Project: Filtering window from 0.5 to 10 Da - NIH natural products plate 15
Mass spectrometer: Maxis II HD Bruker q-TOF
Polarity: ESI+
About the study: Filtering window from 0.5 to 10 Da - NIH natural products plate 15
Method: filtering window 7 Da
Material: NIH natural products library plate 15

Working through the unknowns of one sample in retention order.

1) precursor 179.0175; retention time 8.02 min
84.9608 | 4
97.9734 | 2
101.0032 | 100 C2H6NaOS+ (C2H6OS lost)
102.9701 | 3
102.9982 | 8
107.0490 | 5
112.9558 | 2
113.9605 | 2
116.0051 | 5
119.0499 | 13
135.0791 | 10
135.1182 | 3
136.0816 | 3
139.9628 | 3
140.9541 | 2
140.9941 | 3
141.9584 | 16
146.0071 | 4
146.9612 | 2
149.0225 | 2
158.9629 | 2
159.9678 | 6
162.9756 | 2
163.0385 | 5
176.0719 | 3
177.0532 | 4
177.0699 | 4
Interpretation: The ion is C4H12NaO2S2+. A better scan would help confirm this.

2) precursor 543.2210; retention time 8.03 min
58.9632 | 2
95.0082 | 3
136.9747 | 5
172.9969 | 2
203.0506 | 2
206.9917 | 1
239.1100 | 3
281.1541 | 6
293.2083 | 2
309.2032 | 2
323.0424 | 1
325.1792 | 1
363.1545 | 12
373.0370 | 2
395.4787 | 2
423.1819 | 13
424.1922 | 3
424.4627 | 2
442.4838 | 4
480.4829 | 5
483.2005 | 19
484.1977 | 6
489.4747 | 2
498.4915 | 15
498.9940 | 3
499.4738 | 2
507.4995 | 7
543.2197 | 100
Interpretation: C27H36NaO10+; most likely C27H36O10 as [M+Na]+. No structure assigned.

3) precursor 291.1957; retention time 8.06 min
81.0709 | 7 C6H9+
95.0840 | 6
107.0855 | 6 C8H11+
109.0652 | 16 C7H9O+
119.0858 | 8 C9H11+
123.0819 | 8
131.0867 | 10 C10H11+
135.0811 | 40 C9H11O+
143.0886 | 9
145.1013 | 26 C11H13+
147.0804 | 10 C10H11O+
149.0947 | 10
151.0751 | 6 C9H11O2+
161.1005 | 11
171.1026 | 8 C9H15O3+
199.1452 | 6
217.0549 | 7
217.0622 | 7
217.1604 | 30 C15H21O+ (C3H6O2 lost)
219.1399 | 5 C14H19O2+ (C4H8O lost)
245.1873 | 6
255.1761 | 6 C18H23O+ (2 H2O lost)
273.1114 | 18
273.1857 | 65 C18H25O2+ (H2O lost)
274.0493 | 6
274.1830 | 9
289.0722 | 74
291.1954 | 100 C18H27O3+ precursor
Interpretation: Ion formula probably C18H27O3+.

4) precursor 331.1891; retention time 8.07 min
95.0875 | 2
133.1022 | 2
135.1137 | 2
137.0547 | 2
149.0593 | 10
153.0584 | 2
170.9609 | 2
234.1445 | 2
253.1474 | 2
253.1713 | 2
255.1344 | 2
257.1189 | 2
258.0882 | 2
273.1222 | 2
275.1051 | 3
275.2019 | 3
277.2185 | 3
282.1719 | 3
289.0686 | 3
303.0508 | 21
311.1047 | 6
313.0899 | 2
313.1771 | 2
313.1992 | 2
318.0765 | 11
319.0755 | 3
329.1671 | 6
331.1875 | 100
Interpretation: Ion formula probably C18H28NaO4+.

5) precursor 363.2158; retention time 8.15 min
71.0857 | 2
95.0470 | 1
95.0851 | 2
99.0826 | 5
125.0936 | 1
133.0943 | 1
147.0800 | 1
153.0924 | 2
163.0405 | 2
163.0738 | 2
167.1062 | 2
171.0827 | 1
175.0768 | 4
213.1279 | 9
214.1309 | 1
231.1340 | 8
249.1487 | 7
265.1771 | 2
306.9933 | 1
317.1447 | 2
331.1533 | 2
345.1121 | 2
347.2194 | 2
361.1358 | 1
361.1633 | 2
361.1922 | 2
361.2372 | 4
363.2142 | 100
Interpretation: Fragments with one fitting formula: 153.0924 C9H13O2+, 95.0851 C7H11+, 71.0857 C5H11+.

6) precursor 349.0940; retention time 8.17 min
99.0802 | 5 C6H11O+
229.0504 | 89 C13H9O4+
230.0533 | 12
231.0631 | 3
231.1376 | 3
247.0177 | 2
247.0753 | 2
249.1494 | 4
271.0626 | 3
289.0706 | 100 C15H13O6+ (C2H4O2 lost)
290.0728 | 14
291.0748 | 2
321.0178 | 3
347.0759 | 4
347.2246 | 3
349.0917 | 34 C17H17O8+ precursor
Interpretation: C17H17O8+; most likely C17H16O8 as [M+H]+. No structure assigned.

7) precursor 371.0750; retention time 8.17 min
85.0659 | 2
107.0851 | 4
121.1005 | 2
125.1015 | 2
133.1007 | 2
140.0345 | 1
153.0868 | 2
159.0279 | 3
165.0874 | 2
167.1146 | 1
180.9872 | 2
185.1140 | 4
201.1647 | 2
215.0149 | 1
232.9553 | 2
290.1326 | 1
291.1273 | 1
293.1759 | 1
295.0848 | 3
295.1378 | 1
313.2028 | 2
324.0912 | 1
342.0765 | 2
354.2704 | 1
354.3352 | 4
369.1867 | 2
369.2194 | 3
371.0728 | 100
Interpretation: Ion formula probably C17H16NaO8+. Another ion of the same compound would help confirm this.

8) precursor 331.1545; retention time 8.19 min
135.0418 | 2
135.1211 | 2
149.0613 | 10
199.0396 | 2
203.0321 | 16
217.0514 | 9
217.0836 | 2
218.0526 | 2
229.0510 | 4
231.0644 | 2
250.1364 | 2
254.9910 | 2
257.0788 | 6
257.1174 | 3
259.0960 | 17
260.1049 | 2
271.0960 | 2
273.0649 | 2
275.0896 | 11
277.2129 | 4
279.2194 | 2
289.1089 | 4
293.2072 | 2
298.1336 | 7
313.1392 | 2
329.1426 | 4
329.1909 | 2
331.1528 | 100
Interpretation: The ion is C19H23O5+.

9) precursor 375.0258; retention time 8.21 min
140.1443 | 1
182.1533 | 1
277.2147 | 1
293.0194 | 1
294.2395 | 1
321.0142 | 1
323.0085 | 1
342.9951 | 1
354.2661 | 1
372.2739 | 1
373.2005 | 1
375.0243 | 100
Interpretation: The ion is C16H13ClNaO7+. Another ion of the same compound would help confirm this.

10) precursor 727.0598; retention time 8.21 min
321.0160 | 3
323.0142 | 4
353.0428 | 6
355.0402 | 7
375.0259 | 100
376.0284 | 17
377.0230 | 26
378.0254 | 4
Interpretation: C32H26Cl2NaO14+; most likely C16H13ClO7 as [2M+Na]+. No structure assigned. Another ion of the same compound would help confirm this.

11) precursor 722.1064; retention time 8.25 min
293.0210 | 4
321.0162 | 46
322.0188 | 7
323.0139 | 12
353.0420 | 100
354.0446 | 17
355.0397 | 27
356.0451 | 3
365.2824 | 3
371.0718 | 2
375.0244 | 34 C12H17Cl2O9+
Interpretation: C32H30Cl2NO14+; most likely C16H13ClO7 as [2M+NH4]+. No structure assigned. Another ion of the same compound would help confirm this.

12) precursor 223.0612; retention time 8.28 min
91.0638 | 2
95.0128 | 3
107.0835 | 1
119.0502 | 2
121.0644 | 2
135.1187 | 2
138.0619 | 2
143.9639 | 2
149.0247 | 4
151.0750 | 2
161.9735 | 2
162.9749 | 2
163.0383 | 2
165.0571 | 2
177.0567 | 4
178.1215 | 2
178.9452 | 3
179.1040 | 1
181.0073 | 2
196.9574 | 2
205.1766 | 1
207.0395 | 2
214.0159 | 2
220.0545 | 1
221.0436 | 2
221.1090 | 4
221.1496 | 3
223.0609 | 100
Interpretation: The ion is C11H11O5+.

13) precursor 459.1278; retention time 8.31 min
223.0603 | 100 C11H11O5+
224.0638 | 14
287.0552 | 2
459.1265 | 19 C21H24NaO10+ precursor
Interpretation: Ion formula probably C21H24NaO10+.

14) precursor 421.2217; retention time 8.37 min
221.1158 | 2 C11H18NaO3+
223.0948 | 37 C10H16NaO4+
224.0969 | 5
421.2204 | 100 C21H34NaO7+ precursor
Interpretation: Tentatively CCC(CC1CCC(C(C)C(=O)O)O1)OC(=O)C(C)C1CCC(CC(C)=O)O1 (C21H34O7, [M+Na]+).
Chance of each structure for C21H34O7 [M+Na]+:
CCC(CC1CCC(C(C)C(=O)O)O1)OC(=O)C(C)C1CCC(CC(C)=O)O1: 0.52
other: 0.48

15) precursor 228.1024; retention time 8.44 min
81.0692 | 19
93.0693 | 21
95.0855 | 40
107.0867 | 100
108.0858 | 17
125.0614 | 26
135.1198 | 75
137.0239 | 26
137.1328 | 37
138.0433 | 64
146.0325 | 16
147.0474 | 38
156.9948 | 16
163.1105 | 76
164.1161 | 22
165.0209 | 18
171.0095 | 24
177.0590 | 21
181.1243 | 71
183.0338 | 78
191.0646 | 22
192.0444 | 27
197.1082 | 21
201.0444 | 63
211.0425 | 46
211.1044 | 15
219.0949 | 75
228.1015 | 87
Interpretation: Fragments with one fitting formula: 107.0867 C8H11+, 95.0855 C7H11+.

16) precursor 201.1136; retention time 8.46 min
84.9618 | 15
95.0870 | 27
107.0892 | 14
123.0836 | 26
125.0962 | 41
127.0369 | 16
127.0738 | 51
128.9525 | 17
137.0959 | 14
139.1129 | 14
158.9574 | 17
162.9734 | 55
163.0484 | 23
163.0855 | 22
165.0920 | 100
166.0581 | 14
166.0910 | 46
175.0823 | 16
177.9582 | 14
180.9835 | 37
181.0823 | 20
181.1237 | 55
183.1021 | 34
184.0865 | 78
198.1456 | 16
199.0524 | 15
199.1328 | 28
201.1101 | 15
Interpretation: Ion formula probably C10H17O4+. Some main peaks are unassigned, so the spectrum may be mixed.

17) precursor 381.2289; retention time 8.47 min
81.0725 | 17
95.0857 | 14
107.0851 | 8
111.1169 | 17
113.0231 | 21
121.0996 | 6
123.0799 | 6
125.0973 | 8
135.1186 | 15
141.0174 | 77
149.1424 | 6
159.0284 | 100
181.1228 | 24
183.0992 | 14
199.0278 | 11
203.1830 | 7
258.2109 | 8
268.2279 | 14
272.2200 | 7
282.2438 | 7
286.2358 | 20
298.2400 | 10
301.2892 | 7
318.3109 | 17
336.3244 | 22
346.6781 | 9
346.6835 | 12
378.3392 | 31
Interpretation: Ion formula probably C21H33O6+.

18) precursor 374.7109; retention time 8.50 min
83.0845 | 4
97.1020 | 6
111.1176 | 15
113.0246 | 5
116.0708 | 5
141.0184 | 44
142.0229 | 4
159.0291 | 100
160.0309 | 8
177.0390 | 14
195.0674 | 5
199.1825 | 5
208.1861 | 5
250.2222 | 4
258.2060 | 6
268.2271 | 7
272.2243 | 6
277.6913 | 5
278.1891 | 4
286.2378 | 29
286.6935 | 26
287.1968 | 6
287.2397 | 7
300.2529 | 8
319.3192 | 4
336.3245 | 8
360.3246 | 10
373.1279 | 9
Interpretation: Fragments with one fitting formula: 116.0708 C5H10NO2+, 111.1176 C8H15+, 97.1020 C7H13+.

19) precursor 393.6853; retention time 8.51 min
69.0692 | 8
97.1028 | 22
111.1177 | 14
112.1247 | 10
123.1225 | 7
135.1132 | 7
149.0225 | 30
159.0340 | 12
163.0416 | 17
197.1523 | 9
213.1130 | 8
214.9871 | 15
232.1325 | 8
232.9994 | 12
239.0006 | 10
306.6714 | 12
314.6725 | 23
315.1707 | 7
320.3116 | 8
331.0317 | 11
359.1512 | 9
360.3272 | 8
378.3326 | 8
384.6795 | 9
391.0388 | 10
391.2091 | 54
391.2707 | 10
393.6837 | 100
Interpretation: Fragments with one fitting formula: 111.1177 C8H15+, 69.0692 C5H9+.
